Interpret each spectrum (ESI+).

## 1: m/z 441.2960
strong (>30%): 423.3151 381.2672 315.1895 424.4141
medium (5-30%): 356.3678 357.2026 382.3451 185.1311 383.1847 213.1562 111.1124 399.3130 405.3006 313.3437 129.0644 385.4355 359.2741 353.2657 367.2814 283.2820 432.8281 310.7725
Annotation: Best ion formula, uncertain: C26H42NaO4+. This ion alone may not settle the call. Much of the strong signal is not assigned to this ion. It comes off at 83.6 min.

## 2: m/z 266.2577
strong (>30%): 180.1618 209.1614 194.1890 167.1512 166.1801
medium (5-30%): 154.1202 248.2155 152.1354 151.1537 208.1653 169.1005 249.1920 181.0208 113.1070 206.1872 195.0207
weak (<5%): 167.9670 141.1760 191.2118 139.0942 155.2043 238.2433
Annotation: Best ion formula, uncertain: C16H32N3+. Much of the strong signal is not assigned to this ion. It comes off at 86.0 min.

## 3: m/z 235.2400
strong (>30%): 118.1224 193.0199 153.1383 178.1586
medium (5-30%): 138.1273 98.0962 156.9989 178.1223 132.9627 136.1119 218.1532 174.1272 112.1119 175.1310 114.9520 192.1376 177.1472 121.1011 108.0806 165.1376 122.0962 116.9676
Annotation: Possibly a dimer of the ion at 118.1224. Low-mass fragments fit 121.1011 C9H13+. It comes off at 80.0 min.

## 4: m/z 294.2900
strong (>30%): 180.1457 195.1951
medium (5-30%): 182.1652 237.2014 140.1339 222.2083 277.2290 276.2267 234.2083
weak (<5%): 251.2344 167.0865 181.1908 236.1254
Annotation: Composition C18H36N3+; not identified further. This scan alone may not settle the call. Much of the strong signal is not assigned to this ion. It comes off at 85.8 min.

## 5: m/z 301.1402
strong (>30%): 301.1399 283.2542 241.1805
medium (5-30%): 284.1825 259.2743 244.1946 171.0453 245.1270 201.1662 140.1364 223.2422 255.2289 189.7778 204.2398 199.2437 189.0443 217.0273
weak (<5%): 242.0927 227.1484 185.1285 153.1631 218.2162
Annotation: Unassigned. It comes off at 83.6 min.

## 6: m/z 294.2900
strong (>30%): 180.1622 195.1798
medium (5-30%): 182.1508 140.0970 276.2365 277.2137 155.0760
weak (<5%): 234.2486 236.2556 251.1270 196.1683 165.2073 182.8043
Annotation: C18H36N3+; most likely C18H35N3 as [M+H]+. No structure assigned. This scan alone may not settle the call. It comes off at 82.4 min.

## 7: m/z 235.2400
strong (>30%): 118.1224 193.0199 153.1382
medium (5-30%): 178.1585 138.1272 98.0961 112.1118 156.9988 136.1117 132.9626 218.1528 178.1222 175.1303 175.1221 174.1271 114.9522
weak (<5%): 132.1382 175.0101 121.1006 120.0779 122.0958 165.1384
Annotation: Possibly a dimer of the ion at 118.1224. It comes off at 82.0 min.

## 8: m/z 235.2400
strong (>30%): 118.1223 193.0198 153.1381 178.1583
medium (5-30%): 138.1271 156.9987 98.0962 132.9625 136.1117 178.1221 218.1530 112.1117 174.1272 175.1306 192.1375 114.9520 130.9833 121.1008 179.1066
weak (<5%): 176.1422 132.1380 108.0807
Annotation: Possibly a dimer of the ion at 118.1223. Low-mass fragments fit 121.1008 C9H13+. It comes off at 84.1 min.

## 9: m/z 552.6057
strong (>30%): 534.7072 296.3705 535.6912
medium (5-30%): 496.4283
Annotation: Reads as inorganic or metal-containing ion. This scan alone may not settle the call. It comes off at 85.4 min.

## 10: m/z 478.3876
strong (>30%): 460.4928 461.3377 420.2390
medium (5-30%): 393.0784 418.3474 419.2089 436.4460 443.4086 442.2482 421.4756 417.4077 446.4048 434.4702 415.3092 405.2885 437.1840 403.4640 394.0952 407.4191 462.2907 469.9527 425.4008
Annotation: Best ion formula, uncertain: C29H52NO4+. Much of the strong signal is not assigned to this ion. It comes off at 80.4 min.

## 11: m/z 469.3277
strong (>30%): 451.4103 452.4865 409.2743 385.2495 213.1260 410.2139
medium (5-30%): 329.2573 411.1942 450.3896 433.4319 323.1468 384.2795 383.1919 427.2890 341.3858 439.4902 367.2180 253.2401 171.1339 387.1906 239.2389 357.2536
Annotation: Best ion formula, uncertain: C28H46NaO4+. This scan alone may not settle the call. It comes off at 84.5 min.

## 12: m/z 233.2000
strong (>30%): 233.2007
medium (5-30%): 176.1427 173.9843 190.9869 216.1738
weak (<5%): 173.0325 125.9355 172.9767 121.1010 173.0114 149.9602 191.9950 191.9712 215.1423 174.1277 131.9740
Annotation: Neutral losses: NH3 to 216.1738. Low-mass fragments fit 121.1010 C9H13+. It comes off at 84.7 min.

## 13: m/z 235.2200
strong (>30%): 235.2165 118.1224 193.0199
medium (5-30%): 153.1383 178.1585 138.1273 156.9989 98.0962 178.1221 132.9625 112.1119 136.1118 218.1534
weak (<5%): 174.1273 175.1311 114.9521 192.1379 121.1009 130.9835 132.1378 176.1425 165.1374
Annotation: Not annotated. It comes off at 83.1 min.

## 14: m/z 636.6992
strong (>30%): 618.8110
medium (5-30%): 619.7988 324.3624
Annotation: Best ion formula, uncertain: C43H90NO+. It comes off at 86.5 min.

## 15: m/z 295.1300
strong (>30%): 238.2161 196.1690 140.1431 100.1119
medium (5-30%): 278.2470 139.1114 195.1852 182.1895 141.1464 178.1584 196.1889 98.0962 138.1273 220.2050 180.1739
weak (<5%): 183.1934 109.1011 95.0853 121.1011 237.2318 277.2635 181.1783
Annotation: Low-mass fragments fit 140.1431 C9H18N+, 138.1273 C9H16N+, 100.1119 C6H14N+, 98.0962 C6H12N+. It comes off at 80.3 min.

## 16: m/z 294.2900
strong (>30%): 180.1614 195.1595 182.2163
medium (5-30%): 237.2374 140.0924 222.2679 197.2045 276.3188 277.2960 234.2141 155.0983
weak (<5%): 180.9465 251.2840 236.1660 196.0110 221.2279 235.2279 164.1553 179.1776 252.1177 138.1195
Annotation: Composition C18H36N3+; not identified further. This scan alone may not settle the call. Much of the strong signal is not assigned to this ion. It comes off at 84.0 min.

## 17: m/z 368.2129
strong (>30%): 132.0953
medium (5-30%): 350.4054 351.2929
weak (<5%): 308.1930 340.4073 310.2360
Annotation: Candidate ion formulas, none certain: C22H30N3S+ (score 0.22, explains 50%). It comes off at 84.5 min.

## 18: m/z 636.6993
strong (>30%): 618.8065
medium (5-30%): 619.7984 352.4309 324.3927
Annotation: Reads as inorganic or metal-containing ion. It comes off at 83.4 min.

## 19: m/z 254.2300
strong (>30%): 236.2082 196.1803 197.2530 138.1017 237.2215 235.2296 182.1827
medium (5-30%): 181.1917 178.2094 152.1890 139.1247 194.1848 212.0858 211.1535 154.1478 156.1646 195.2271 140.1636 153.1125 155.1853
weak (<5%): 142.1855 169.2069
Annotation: Not annotated. It comes off at 85.0 min.

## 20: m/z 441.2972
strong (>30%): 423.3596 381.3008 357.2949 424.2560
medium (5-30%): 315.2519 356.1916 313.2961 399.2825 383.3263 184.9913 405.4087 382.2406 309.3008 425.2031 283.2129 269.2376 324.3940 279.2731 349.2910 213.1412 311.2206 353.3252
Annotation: Best ion formula, uncertain: C26H42NaO4+. This ion alone may not settle the call. It comes off at 86.0 min.

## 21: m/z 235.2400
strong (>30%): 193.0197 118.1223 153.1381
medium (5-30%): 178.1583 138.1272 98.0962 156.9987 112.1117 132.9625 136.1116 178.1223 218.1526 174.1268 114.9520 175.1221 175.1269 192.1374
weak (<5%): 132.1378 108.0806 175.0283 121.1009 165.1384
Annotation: Possibly a dimer of the ion at 118.1223. It comes off at 86.3 min.

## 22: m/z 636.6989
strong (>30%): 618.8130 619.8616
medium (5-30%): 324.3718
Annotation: Best ion formula, uncertain: C43H90NO+. It comes off at 85.5 min.

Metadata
Organism: Homo sapiens
Instrument: LTQ Orbitrap Velos
Preparation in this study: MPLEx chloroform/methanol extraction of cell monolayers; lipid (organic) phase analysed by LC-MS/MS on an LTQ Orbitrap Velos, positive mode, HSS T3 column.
Sample: treatment: mock infection; method: lipidomics LC-MS/MS positive mode, HSS T3 column, LTQ Orbitrap Velos; material: primary human airway epithelial cells; time: 36 h
Project: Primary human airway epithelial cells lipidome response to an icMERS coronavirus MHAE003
